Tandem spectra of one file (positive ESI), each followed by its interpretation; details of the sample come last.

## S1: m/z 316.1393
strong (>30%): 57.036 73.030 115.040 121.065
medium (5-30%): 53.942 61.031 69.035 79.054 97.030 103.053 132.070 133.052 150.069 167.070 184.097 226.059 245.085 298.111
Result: Precursor loses C5H8O4 to 184.097. Low-mass fragments fit 97.030 C5H5O2+, 79.054 C6H7+, 69.035 C4H5O+. It comes off at 416 s.

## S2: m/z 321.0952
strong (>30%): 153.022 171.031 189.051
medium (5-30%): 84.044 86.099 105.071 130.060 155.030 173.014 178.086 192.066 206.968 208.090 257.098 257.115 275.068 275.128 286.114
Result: Low-mass fragments fit 84.044 C4H6NO+. It comes off at 417 s.

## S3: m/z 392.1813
strong (>30%): 70.068 120.081 [C8H10N+] 149.022 150.026 183.150 [C10H19N2O+] 209.089 211.145 [C11H19N2O2+ (C8H7NO4 lost)]
medium (5-30%): 84.045 [C4H6NO+] 86.097 [C5H12N+] 116.071 [C5H10NO2+] 136.078 144.075 147.115 165.052 166.090 181.097 [C9H13N2O2+] 218.116 263.142 [C17H17N3+•]
Result: Tentative composition C19H26N3O6+. It comes off at 417 s.

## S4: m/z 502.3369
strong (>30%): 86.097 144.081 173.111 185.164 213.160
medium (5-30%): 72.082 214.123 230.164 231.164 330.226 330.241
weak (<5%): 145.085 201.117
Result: Low-mass fragments fit 144.081 C10H10N+, 86.097 C5H12N+. It comes off at 417 s.

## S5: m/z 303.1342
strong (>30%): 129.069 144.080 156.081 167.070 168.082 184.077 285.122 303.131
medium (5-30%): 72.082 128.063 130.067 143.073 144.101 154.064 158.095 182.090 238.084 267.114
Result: Precursor loses 2 H2O to 267.114. Ranked ion formulas (unconfirmed): C16H19N2O4+ (69% of fragment height). If right, neutral C16H18N2O4, [M+H]+. Under C16H19N2O4+: assigned ions: 285.122 C16H17N2O3+, 267.114 C16H15N2O2+, 184.077 C12H10NO+, 168.082 C12H10N+, 167.070 C9H11O3+, 156.081 C11H10N+, 154.064 C11H8N+, 144.101 C7H14NO2+, 144.080 C10H10N+, 129.069 C10H9+. It comes off at 418 s.

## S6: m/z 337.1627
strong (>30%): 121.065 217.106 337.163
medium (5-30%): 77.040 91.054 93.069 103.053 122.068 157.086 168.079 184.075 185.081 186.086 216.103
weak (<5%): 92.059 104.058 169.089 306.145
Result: Tentative composition C21H22NO3+. What was isolated is the M+1 isotope of that ion. It comes off at 418 s.

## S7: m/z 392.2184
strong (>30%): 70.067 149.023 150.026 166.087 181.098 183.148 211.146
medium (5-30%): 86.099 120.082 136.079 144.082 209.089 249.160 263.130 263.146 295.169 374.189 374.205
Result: Low-mass fragments fit 166.087 C9H12NO2+, 120.082 C8H10N+. It comes off at 418 s.

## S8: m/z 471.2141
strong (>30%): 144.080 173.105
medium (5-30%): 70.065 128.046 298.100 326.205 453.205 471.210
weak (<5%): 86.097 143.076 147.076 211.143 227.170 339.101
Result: Low-mass fragments fit 144.080 C10H10N+, 70.065 C4H8N+. Ranked ion formulas (unconfirmed): C22H35N2O7S+ (100% of fragment height). It comes off at 418 s.

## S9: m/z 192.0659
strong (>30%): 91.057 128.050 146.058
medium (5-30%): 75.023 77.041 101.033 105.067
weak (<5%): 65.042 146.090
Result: Tentative composition C10H10NO3+. The call may need more than this one scan. It comes off at 419 s.

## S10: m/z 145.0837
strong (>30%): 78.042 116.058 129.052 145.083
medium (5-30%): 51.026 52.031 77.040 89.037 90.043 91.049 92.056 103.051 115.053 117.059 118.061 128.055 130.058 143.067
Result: Tentative composition C10H10N+. What was isolated is the M+1 isotope of that ion. It comes off at 420 s.

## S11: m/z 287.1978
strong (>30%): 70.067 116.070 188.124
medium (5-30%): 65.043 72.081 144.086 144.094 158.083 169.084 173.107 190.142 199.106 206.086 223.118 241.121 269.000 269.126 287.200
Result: Low-mass fragments fit 116.070 C5H10NO2+, 72.081 C4H10N+. It comes off at 420 s.

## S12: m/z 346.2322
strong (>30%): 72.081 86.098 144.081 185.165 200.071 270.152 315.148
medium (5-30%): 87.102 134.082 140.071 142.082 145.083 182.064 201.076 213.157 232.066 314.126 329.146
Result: Low-mass fragments fit 144.081 C10H10N+, 86.098 C5H12N+, 72.081 C4H10N+. It comes off at 421 s.

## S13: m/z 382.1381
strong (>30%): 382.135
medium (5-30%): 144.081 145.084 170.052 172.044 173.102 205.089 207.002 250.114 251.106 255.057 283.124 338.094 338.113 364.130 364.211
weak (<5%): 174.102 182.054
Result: Ranked ion formulas (unconfirmed): C18H19F3N3O3+ (84% of fragment height). If right, neutral C18H18F3N3O3, [M+H]+. Under C18H19F3N3O3+: peaks explained: 255.057 C11H9F2N2O3+, 250.114 C13H14F2N3+, 207.002 C6H2F3N2O3+, 182.054 C5H7F3N3O+, 174.102 C10H12N3+, 170.052 C7H6F2N3+. It comes off at 421 s.

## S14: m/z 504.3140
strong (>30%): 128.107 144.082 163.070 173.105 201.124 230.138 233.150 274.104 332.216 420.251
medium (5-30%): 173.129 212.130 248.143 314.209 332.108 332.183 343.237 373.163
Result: Low-mass fragments fit 144.082 C10H10N+. It comes off at 421 s.

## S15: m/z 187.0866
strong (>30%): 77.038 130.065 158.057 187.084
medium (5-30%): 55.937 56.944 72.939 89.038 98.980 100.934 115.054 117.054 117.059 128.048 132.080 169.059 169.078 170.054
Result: Tentative composition C11H11N2O+. The call may need more than this one scan. It comes off at 422 s.

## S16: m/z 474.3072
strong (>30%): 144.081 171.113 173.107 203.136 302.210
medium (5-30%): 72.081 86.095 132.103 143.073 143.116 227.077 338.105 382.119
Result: Low-mass fragments fit 144.081 C10H10N+, 132.103 C6H14NO2+, 72.081 C4H10N+. It comes off at 422 s.

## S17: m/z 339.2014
strong (>30%): 70.066 [C4H8N+] 115.085 145.028 [C9H5O2+ (C7H22N4O2 lost)] 177.053 [C8H7N3O2+•] 197.123 [C5H17N4O4+ (C11H10 lost)]
medium (5-30%): 72.939 84.046 89.040 91.054 [C7H7+] 117.032 124.068 129.064 249.057
weak (<5%): 180.110 187.091 205.984 207.000
Result: Likely CC(C)CC(NC(=O)C1CCC(=O)N1)C(=O)N1CCCC1C(N)=O or a close isomer (C16H26N4O4, [M+H]+). Class: Polypeptides. It comes off at 423 s.
Ranked candidates for C16H26N4O4 [M+H]+: 74% CC(C)CC(NC(=O)C1CCC(=O)N1)C(=O)N1CCCC1C(N)=O | 7% CCC(C)C(NC(=O)C1CCC(=O)N1)C(=O)N1CCCC1C(N)=O | 19% something else

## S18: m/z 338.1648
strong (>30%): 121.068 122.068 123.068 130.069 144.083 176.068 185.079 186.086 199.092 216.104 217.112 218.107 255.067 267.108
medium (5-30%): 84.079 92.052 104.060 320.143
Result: Unknown. It comes off at 424 s.

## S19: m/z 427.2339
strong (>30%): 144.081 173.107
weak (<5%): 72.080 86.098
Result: Low-mass fragments fit 144.081 C10H10N+. Ranked ion formulas (unconfirmed): C23H31N4O4+ (86% of fragment height). It comes off at 424 s.

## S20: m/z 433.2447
strong (>30%): 144.081 [C10H10N+] 173.108 [C11H13N2+]
medium (5-30%): 74.062 86.100 124.082 145.087 166.008 272.155 336.180 [C18H26NO5+ (C4H7N3 lost)] 344.172 433.249 [precursor]
Result: Tentative composition C22H33N4O5+. The call may need more than this one scan. It comes off at 424 s.

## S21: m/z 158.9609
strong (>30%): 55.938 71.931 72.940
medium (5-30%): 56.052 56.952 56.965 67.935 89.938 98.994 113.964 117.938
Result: Reads as inorganic or metal-containing ion. It comes off at 425 s.

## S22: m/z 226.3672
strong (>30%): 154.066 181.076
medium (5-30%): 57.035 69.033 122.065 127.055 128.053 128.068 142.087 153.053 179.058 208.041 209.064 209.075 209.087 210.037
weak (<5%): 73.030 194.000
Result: No confident match or formula. It comes off at 425 s.

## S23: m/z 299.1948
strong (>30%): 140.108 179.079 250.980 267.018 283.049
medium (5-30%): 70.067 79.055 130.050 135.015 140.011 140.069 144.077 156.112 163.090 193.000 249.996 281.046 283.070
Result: Low-mass fragments fit 130.050 C5H8NO3+, 79.055 C6H7+. It comes off at 425 s.

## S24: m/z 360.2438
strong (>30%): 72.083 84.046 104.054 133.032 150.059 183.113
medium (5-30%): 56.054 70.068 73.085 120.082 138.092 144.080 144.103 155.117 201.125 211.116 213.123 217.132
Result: Low-mass fragments fit 144.080 C10H10N+. It comes off at 425 s.

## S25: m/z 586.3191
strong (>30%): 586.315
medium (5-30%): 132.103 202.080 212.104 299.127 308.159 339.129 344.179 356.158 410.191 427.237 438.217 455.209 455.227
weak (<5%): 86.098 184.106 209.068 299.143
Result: Low-mass fragments fit 132.103 C6H14NO2+, 86.098 C5H12N+. It comes off at 425 s.

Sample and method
Source given for the study: vinegar
Mass spectrometer: Agilent 5977B,  TripleTOF5600
Run details: material: commercial vinegar
Dataset: Comprehensive Metabolomic Comparison of Five Cereal Vinegars Using Non-Targeted and Chemical Isotope Labeling LC-MS Analysis
